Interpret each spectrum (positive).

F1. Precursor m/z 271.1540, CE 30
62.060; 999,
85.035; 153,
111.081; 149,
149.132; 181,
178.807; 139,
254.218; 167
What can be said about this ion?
Tentative composition C14H23O5+. Another ion of the same compound would help confirm this. Some main peaks are unassigned, so the spectrum may be mixed. The spectrum may be mixed. RT = 2.2 min

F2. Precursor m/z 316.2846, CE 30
94.094; 204,
98.096; 263,
99.013; 244,
102.091; 709,
107.911; 247,
111.044; 521 <C6H7O2+>,
113.096; 248 <C7H13O+>,
116.107; 838,
123.116; 245 <C9H15+>,
134.117; 999,
169.087; 253,
183.138; 214,
216.125; 297,
298.273; 815 <C18H36NO2+ (H2O lost)>,
316.281; 291 <C18H38NO3+ precursor>
Best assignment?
Tentative composition C18H38NO3+. Another ion of the same compound would help confirm this. The spectrum may be mixed. RT = 2.2 min

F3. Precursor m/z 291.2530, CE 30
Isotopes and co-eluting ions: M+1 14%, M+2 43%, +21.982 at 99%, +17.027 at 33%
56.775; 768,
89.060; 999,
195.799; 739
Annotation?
Ion formula C16H35O4+; adduct and structure open. A better scan would help confirm this. Some main peaks are unassigned, so the spectrum may be mixed. RT = 2.2 min

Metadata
Sample origin: Caenorhabditis elegans
MS platform: Thermo Orbitrap ID-X Tribrid
Genotype: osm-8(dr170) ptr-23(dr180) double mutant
Medium: NGM plates with OP50, 51 mM NaCl
Time: day 1 adult
Method: positive mode lipidomics, C18
Material: whole worms (day 1 adults)
Sample: sample source: C.Elegans tissue
Data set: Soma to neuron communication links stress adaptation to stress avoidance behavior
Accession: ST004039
